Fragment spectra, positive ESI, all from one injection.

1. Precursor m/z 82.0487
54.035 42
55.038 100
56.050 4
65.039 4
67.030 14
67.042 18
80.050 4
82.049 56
Neutral losses: HCN to 55.038. No formula scored well. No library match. Eluted at 12.0 min.

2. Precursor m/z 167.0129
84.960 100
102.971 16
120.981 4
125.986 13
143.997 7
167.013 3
Likely inorganic or metal-containing ion. Eluted at 12.1 min.

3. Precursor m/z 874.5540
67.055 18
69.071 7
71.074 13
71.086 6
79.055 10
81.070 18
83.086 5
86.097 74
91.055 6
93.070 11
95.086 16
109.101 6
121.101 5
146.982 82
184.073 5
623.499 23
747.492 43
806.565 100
Fragments with one fitting formula: 121.101 C9H13+, 109.101 C8H13+, 95.086 C7H11+, 93.070 C7H9+, 91.055 C7H7+, 86.097 C5H12N+, 81.070 C6H9+, 79.055 C6H7+, 71.086 C5H11+, 69.071 C5H9+, 67.055 C5H7+. No formula scored well. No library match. Eluted at 12.1 min.

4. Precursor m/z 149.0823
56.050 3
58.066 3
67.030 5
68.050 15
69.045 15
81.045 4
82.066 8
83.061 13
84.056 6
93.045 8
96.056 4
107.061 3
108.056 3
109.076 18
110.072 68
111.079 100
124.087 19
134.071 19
Best ion formula, uncertain: C7H9N4+. Eluted at 12.1 min.

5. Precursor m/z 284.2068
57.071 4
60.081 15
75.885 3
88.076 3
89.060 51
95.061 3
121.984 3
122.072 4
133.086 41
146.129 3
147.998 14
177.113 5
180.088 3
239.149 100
C12H30NO6+; most likely C12H26O6 as [M+NH4]+. No structure assigned. A better scan would help confirm this. Eluted at 12.0 min.
Candidates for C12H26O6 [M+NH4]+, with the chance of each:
- 3,6,9,12,15-Pentaoxaheptadecan-1-ol, CCOCCOCCOCCOCCOCCO (0.49)
- not listed (0.51)
Peaks:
- m/z 57.071 C4H9+
- m/z 89.060 C4H9O2+
- m/z 133.086 C6H13O3+
- m/z 239.149 C10H23O6+

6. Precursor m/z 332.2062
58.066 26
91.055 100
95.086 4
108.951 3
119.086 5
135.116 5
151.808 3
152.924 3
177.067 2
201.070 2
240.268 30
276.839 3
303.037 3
Fragments with one fitting formula: 119.086 C9H11+, 91.055 C7H7+, 58.066 C3H8N+. Commonly read as 91.055 (benzyl or tropylium), though other structures fit. No formula scored well. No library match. Eluted at 12.0 min.

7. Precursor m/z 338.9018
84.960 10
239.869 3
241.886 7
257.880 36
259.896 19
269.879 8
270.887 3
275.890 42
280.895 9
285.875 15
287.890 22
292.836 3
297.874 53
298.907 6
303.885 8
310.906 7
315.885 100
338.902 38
Likely inorganic or metal-containing ion. Eluted at 12.3 min.

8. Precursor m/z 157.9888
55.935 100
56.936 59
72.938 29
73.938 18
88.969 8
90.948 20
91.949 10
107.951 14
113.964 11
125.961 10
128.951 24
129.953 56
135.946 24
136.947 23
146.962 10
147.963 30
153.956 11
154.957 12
Likely inorganic or metal-containing ion. Eluted at 12.4 min.

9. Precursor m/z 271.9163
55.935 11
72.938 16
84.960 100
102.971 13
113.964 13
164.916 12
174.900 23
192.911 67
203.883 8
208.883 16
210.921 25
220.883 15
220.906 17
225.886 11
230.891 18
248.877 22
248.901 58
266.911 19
Likely inorganic or metal-containing ion. Eluted at 12.5 min.

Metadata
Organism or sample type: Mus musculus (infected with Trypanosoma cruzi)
MS platform: Q Exactive
Sample: material: blood plasma; treatment: vehicle; health: acute Chagas disease; latitude and longitude as deposited: 35.19 N, 97.44 W; extract: methanol (100%); method: polar C18, positive mode, Q Exactive
Project: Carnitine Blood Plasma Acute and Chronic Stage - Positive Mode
